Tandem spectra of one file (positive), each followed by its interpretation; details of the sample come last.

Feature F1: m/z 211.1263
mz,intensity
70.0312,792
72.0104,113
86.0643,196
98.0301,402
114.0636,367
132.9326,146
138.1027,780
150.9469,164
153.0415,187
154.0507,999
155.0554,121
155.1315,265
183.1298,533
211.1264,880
Mass differences fit CO to 183.1298. RT = 0.0 min

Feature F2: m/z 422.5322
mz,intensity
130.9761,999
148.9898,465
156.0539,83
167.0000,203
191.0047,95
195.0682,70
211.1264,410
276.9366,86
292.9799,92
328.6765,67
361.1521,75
Reads as inorganic or metal-containing ion. (p = 0.80). RT = 0.2 min

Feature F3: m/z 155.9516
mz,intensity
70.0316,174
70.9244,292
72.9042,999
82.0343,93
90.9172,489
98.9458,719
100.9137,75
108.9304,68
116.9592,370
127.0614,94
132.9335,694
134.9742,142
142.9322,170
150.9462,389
Reads as inorganic or metal-containing ion. (p = 0.80). RT = 0.2 min

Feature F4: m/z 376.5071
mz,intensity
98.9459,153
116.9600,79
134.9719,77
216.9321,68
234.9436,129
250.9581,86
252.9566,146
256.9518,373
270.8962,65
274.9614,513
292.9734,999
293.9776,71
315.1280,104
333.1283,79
Reads as inorganic or metal-containing ion. (p = 0.80). RT = 0.2 min

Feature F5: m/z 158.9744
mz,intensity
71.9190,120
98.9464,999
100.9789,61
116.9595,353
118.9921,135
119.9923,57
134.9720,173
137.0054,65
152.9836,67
Reads as inorganic or metal-containing ion. (p = 0.80). RT = 0.2 min

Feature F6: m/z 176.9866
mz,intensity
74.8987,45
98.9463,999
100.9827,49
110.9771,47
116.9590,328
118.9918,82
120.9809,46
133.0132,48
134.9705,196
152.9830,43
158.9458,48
Reads as inorganic or metal-containing ion. (p = 0.80). RT = 0.3 min

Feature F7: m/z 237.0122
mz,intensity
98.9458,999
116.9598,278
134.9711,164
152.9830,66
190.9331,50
Reads as inorganic or metal-containing ion. (p = 0.80). RT = 0.3 min

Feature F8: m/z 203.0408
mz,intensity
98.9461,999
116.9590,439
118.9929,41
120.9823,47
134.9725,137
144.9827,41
Reads as inorganic or metal-containing ion. (p = 0.65). RT = 0.5 min

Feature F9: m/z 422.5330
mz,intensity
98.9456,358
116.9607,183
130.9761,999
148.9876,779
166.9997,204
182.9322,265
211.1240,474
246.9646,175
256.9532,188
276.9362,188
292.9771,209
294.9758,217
Reads as inorganic or metal-containing ion. (p = 0.80). RT = 0.8 min

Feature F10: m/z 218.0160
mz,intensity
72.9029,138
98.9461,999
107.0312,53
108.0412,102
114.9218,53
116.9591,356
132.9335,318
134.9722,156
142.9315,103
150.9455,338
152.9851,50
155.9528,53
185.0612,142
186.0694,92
Reads as inorganic or metal-containing ion. (p = 0.80). RT = 1.2 min

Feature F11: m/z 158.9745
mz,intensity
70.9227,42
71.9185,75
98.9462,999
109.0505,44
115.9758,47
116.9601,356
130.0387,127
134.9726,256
Reads as inorganic or metal-containing ion. (p = 0.80). RT = 1.4 min

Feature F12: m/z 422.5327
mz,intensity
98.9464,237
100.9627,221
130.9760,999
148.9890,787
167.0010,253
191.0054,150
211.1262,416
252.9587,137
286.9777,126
Reads as inorganic or metal-containing ion. (p = 0.80). RT = 1.5 min

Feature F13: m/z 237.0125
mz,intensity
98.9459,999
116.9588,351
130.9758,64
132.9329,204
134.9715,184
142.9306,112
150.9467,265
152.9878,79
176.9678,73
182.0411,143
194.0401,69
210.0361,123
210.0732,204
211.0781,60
Reads as inorganic or metal-containing ion. (p = 0.80). RT = 1.5 min

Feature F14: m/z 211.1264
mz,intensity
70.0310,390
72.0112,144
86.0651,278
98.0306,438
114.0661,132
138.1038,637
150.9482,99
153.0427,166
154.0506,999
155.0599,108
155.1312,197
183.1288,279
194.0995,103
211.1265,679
Mass differences fit NH3 to 194.0995. Low-mass fragments fit 114.0661 C4H8N3O+. RT = 1.9 min

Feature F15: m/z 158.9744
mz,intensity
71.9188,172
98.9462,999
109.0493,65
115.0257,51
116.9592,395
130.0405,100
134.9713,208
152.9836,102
Reads as inorganic or metal-containing ion. (p = 0.80). RT = 2.0 min

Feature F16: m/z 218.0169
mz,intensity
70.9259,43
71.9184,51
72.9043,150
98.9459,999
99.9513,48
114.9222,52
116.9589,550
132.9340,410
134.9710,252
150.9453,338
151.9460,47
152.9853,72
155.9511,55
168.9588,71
Reads as inorganic or metal-containing ion. (p = 0.80). RT = 2.1 min

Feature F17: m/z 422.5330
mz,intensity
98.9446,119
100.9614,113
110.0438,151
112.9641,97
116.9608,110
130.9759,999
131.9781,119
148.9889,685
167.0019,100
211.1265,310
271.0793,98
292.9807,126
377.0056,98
Reads as inorganic or metal-containing ion. (p = 0.80). RT = 2.1 min

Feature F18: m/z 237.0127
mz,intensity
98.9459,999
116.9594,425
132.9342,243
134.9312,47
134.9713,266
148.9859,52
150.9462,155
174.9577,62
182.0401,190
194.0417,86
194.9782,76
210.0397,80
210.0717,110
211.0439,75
Reads as inorganic or metal-containing ion. (p = 0.80). RT = 2.1 min

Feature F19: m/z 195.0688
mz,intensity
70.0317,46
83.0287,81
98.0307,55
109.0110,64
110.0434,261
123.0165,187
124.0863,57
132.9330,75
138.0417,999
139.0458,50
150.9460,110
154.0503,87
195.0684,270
No confident match or formula. RT = 2.5 min

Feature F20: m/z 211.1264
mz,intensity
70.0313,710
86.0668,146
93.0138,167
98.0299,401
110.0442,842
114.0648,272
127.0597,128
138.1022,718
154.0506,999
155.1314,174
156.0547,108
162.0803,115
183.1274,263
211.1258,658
No confident match or formula. RT = 2.8 min

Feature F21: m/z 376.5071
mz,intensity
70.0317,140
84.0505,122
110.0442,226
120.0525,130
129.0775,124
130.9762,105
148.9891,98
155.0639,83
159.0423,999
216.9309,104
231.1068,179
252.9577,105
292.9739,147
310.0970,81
Reads as inorganic or metal-containing ion. This scan alone may not settle the call. (p = 0.78). RT = 3.0 min

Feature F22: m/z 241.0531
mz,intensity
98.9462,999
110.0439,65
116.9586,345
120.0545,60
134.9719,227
Reads as inorganic or metal-containing ion. (p = 0.80). RT = 3.0 min

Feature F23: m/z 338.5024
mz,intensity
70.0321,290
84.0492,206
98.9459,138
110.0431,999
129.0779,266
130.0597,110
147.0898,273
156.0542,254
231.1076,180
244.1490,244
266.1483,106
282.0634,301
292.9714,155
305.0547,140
Not annotated. RT = 3.1 min

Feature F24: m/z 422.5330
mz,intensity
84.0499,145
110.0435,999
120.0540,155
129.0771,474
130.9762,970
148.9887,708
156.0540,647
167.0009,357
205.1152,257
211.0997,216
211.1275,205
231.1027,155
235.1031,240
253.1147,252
Reads as inorganic or metal-containing ion. This scan alone may not settle the call. (p = 0.78). RT = 3.2 min

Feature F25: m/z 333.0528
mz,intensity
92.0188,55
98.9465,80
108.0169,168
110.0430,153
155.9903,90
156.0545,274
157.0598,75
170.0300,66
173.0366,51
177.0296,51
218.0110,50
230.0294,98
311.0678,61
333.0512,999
Reads as inorganic or metal-containing ion. This scan alone may not settle the call. (p = 0.68). RT = 3.3 min

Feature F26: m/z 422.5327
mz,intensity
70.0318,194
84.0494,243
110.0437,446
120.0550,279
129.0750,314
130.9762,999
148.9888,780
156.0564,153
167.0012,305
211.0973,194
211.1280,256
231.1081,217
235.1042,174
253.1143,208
Reads as inorganic or metal-containing ion. This scan alone may not settle the call. (p = 0.78). RT = 3.6 min

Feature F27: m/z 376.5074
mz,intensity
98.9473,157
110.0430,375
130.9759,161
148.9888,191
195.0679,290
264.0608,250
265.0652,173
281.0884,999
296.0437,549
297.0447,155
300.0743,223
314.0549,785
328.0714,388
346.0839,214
Reads as inorganic or metal-containing ion. This scan alone may not settle the call. (p = 0.78). RT = 3.6 min

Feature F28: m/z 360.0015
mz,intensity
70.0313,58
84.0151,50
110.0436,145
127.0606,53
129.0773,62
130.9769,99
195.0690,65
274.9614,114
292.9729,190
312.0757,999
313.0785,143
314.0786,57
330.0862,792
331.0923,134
Reads as inorganic or metal-containing ion. This scan alone may not settle the call. (p = 0.61). RT = 3.9 min

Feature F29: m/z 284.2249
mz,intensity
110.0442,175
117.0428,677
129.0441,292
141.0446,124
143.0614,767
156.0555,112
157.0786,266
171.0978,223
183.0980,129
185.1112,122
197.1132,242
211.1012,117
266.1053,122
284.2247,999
Unassigned. RT = 4.3 min

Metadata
Mass spectrometer: impact HD
Run type: pooled QC
Project: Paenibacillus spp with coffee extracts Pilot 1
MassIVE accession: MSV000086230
